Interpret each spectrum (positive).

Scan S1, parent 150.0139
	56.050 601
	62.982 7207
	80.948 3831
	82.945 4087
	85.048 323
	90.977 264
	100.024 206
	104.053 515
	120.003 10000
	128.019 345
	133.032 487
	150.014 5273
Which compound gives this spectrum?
Neutral losses: CH2O to 120.003. No formula scored well. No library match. Observed at 14 s.

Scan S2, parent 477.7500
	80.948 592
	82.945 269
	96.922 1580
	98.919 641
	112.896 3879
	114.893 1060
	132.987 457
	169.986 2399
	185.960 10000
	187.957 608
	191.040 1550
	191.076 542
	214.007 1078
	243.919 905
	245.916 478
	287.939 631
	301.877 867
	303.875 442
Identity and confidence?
Likely inorganic or metal-containing ion. (p = 0.80). Observed at 17 s.

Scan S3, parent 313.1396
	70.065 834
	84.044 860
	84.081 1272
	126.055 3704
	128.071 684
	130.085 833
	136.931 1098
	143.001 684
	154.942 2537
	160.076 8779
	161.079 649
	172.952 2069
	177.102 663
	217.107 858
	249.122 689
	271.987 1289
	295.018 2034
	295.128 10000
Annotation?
C14H21N2O6+; most likely C14H20N2O6 as [M+H]+. No structure assigned. A better scan would help confirm this. (p = 0.83). Observed at 25 s.
Peaks:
  70.065 = C4H8N+
  84.044 = C4H6NO+
  84.081 = C5H10N+
  126.055 = C6H8NO2+
  128.071 = C6H10NO2+
  130.085 = C6H12NO2+
  160.076 = C10H10NO+
  177.102 = C10H13N2O+
  217.107 = C10H17O5+ (C4H4N2O lost)
  295.128 = C14H19N2O5+ (H2O lost)

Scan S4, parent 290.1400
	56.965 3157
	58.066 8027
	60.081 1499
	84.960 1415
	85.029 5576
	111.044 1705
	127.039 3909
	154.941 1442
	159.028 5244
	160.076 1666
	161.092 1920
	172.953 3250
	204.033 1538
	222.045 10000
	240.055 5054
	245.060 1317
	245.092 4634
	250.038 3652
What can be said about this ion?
Fragments with one fitting formula: 127.039 C6H7O3+, 111.044 C6H7O2+, 85.029 C4H5O2+, 60.081 C3H10N+, 58.066 C3H8N+. Commonly read as 85.029 (the acylcarnitine marker), though other structures fit. No formula scored well. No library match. Observed at 29 s.

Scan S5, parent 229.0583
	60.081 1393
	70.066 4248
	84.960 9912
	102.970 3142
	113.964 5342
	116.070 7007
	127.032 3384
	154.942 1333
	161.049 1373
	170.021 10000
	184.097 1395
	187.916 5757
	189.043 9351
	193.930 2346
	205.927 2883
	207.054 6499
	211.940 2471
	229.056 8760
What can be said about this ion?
Fragments with one fitting formula: 116.070 C5H10NO2+, 70.066 C4H8N+, 60.081 C3H10N+. Commonly read as 70.066 (proline immonium), though other structures fit. No formula scored well. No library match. Observed at 30 s.

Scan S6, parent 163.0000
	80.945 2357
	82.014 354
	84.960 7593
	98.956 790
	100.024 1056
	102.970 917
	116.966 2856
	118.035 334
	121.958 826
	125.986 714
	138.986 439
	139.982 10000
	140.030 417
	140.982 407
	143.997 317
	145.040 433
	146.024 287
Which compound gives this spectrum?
Likely inorganic or metal-containing ion. (p = 0.80). Observed at 99 s.

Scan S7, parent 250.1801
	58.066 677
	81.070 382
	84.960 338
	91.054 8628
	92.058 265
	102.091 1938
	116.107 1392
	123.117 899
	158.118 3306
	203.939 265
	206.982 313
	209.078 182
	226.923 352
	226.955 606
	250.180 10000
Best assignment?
C15H24NO2+; most likely C15H24NO2 as [M]+. No structure assigned. Likely class: Benzene and substituted derivatives. (p = 0.87). Observed at 134 s.
Possible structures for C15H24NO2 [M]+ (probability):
  23% C[N+](C)(CCCCCC(=O)O)Cc1ccccc1 (in silico)
  77% not listed
Peaks:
  58.066 = C3H8N+
  81.070 = C6H9+
  91.054 = C7H7+
  102.091 = C5H12NO+
  116.107 = C6H14NO+
  123.117 = C9H15+
  158.118 = C8H16NO2+ (C7H8 lost)
  250.180 = precursor

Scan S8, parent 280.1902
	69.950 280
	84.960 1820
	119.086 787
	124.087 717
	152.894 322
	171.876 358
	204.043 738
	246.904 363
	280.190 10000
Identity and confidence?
Fragments with one fitting formula: 119.086 C9H11+. No formula scored well. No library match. Observed at 172 s.

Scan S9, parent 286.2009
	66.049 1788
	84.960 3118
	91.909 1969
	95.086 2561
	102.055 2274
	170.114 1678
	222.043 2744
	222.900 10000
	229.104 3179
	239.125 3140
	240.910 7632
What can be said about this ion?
Fragments with one fitting formula: 102.055 C4H8NO2+, 95.086 C7H11+. No formula scored well. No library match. Observed at 174 s.

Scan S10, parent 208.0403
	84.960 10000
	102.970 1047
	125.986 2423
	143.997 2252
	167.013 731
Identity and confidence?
Probably not a sample metabolite as such: calcium adduct ion, CaC7H10N3O2+. (p = 0.80). Observed at 178 s.

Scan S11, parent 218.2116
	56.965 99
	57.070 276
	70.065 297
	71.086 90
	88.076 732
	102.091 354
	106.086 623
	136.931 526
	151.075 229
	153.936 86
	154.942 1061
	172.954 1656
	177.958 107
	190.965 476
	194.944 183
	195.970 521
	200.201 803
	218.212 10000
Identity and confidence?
Composition C12H28NO2+; not identified further. Observed at 203 s.

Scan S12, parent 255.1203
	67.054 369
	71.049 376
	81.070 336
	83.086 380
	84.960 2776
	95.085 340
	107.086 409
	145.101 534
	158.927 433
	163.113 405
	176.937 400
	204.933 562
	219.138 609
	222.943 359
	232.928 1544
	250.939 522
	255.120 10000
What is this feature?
Likely inorganic or metal-containing ion. A better scan would help confirm this. (p = 0.78). Observed at 206 s.

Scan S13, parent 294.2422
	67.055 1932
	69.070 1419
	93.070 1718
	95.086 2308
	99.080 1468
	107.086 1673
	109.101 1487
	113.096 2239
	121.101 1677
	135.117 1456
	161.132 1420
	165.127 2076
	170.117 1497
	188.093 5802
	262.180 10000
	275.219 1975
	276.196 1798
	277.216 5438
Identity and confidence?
Tentative composition C18H32NO2+. (p = 0.84). Observed at 237 s.
Possible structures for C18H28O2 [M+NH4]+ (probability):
  11% Bolandiol, CC12CCC3C4CCC(O)C=C4CCC3C1CCC2O
  6% 19-Nor-5-androstenediol, CC12CCC3C4CCC(O)CC4=CCC3C1CCC2O
  4% 19 norandrosterone, CC12CCC3C4CCC(O)CC4CCC3C1CCC2=O
  79% not listed
Peaks:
  67.055 = C5H7+
  69.070 = C5H9+
  93.070 = C7H9+
  95.086 = C7H11+
  99.080 = C6H11O+
  107.086 = C8H11+
  109.101 = C8H13+
  113.096 = C7H13O+
  121.101 = C9H13+
  135.117 = C10H15+
  161.132 = C12H17+
  165.127 = C11H17O+
  170.117 = C9H16NO2+
  277.216 = C18H29O2+ (NH3 lost)

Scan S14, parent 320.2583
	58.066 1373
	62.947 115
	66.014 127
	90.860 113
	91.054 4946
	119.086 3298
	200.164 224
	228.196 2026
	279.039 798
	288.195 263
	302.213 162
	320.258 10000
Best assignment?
C20H34NO2+; most likely C20H34NO2 as [M]+. No structure assigned. (p = 0.90). Observed at 248 s.
Possible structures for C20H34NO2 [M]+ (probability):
  17% C[N+](C)(CCCCCCCCCCC(=O)O)Cc1ccccc1 (in silico)
  83% not listed
Peaks:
  58.066 = C3H8N+
  91.054 = C7H7+
  119.086 = C9H11+
  200.164 = C11H22NO2+
  228.196 = C13H26NO2+ (C7H8 lost)
  320.258 = precursor

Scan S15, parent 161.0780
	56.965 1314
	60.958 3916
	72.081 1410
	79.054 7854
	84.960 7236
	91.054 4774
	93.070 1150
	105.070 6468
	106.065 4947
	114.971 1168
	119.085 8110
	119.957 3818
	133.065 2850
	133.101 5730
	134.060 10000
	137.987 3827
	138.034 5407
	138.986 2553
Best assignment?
No formula scored well. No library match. Observed at 255 s.

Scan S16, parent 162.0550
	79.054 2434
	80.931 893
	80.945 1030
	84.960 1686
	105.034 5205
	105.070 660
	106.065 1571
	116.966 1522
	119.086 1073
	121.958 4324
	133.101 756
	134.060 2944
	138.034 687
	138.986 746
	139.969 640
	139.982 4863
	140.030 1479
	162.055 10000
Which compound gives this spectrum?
Composition C9H8NO2+; not identified further. Observed at 256 s.

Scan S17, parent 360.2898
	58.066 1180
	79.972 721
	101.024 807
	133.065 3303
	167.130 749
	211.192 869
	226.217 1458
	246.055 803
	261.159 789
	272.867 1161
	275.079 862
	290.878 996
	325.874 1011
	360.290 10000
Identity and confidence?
Tentative composition C23H38NO2+. (p = 0.74). Observed at 262 s.
Peaks:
  58.066 = C3H8N+
  133.065 = C9H9O+
  226.217 = C14H28NO+
  360.290 = precursor

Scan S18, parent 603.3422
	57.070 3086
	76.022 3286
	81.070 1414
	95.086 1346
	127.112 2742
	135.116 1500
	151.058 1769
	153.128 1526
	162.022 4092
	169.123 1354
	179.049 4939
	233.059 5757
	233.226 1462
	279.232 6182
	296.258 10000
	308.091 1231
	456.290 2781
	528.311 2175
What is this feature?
Neutral losses: C2H5NO2 to 528.311. Fragments with one fitting formula: 169.123 C10H17O2+, 153.128 C10H17O+, 135.116 C10H15+, 127.112 C8H15O+, 95.086 C7H11+, 81.070 C6H9+, 57.070 C4H9+. No formula scored well. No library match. Observed at 272 s.

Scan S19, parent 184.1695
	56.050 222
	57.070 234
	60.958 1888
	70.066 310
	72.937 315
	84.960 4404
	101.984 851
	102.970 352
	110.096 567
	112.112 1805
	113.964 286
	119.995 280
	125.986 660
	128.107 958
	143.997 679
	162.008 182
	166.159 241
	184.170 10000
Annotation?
C11H22NO+; most likely C11H21NO as [M+H]+. No structure assigned. Observed at 273 s.

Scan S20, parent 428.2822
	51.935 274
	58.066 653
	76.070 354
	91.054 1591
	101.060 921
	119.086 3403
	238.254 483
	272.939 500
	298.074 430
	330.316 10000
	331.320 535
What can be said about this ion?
Fragments with one fitting formula: 119.086 C9H11+, 101.060 C5H9O2+, 91.054 C7H7+, 58.066 C3H8N+. Commonly read as 91.054 (benzyl or tropylium), though other structures fit. Formula candidates: C23H42NO4S+, score 0.47. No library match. Observed at 283 s.

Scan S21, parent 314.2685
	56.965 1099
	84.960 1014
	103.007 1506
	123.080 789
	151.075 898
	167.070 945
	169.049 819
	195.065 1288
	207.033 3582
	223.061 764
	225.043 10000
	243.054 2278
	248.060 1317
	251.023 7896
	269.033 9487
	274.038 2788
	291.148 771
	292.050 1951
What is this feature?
Tentative composition C18H36NO3+. A better scan would help confirm this. Much of the strong signal is not assigned to this ion. Observed at 300 s.

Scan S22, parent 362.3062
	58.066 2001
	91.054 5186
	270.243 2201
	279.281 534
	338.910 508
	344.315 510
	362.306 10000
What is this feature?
Likely C[N+](C)(CCCCCCCCCCCCCC(=O)O)Cc1ccccc1 or a close isomer (C23H40NO2, [M]+). (p = 0.76). Observed at 301 s.
Possible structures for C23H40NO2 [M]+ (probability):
  76% C[N+](C)(CCCCCCCCCCCCCC(=O)O)Cc1ccccc1
  24% not listed
Peaks:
  58.066 = C3H8N+
  91.054 = C7H7+
  270.243 = C16H32NO2+ (C7H8 lost)
  362.306 = precursor

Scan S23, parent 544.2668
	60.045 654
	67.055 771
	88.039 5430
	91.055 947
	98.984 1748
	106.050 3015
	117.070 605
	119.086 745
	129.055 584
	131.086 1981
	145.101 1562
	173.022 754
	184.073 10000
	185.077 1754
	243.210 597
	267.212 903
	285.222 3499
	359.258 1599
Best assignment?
Probably LPS 20:5, C26H42NO9P, as [M+H]+. (p = 0.89). Observed at 308 s.
Peaks:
  60.045 = C2H6NO+
  67.055 = C5H7+
  88.039 = C3H6NO2+
  91.055 = C7H7+
  98.984 = H4O4P+
  106.050 = C3H8NO3+
  117.070 = C9H9+
  119.086 = C9H11+
  129.055 = C6H9O3+
  131.086 = C10H11+
  145.101 = C11H13+
  173.022 = C3H10O6P+
  184.073 = C5H15NO4P+
  243.210 = C18H27+
  267.212 = C20H27+
  285.222 = C20H29O+
  359.258 = C23H35O3+

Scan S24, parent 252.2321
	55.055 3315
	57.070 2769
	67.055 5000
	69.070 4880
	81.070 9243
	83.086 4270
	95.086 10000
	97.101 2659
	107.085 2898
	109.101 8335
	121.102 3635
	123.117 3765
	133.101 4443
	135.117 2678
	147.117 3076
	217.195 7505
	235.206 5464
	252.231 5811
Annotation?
Tentatively the lipid FA 16:2 amide (C16H29NO, [M+H]+). (p = 0.55). Observed at 311 s.
Peaks:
  55.055 = C4H7+
  57.070 = C4H9+
  67.055 = C5H7+
  69.070 = C5H9+
  81.070 = C6H9+
  83.086 = C6H11+
  95.086 = C7H11+
  97.101 = C7H13+
  107.085 = C8H11+
  109.101 = C8H13+
  121.102 = C9H13+
  123.117 = C9H15+
  133.101 = C10H13+
  135.117 = C10H15+
  217.195 = C16H25+ (H2O + NH3 lost)
  235.206 = C16H27O+ (NH3 lost)
  252.231 = precursor

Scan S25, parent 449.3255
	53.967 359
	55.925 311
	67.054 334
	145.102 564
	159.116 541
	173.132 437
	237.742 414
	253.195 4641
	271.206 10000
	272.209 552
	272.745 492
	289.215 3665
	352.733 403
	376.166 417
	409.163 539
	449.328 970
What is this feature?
Tentative composition C27H45O5+. This spectrum alone may not be enough to confirm it. (p = 0.70). Observed at 324 s.
Possible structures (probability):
  11% CC(CCCC(C)C1C(O)CC2C3C(O)CC4CC(O)CCC4(C)C3CC(O)C21C)C(=O)O as [M+H-H2O]+
  3% C=CCC1C(O)C2C(CC(O)C3(C)C(C(C)CCC(=O)O)CCC23)C2(C)CCC(O)CC12 as [M+H]+
  86% not listed
Peaks:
  145.102 = C11H13+
  159.116 = C12H15+
  271.206 = C19H27O+
  289.215 = C19H29O2+
  449.328 = precursor

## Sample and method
Source: Mus musculus
Mass spectrometer: Q Exactive
Extract: methanol-water (4:1)
Treatment: control (no sleep deprivation)
Material: serum
Method: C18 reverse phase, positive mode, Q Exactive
Health: healthy
Strain: C57BL/6N
Title: ONR Primary - plasma
Keywords: sleep, GNPS, plasma, metabolomics
Accession: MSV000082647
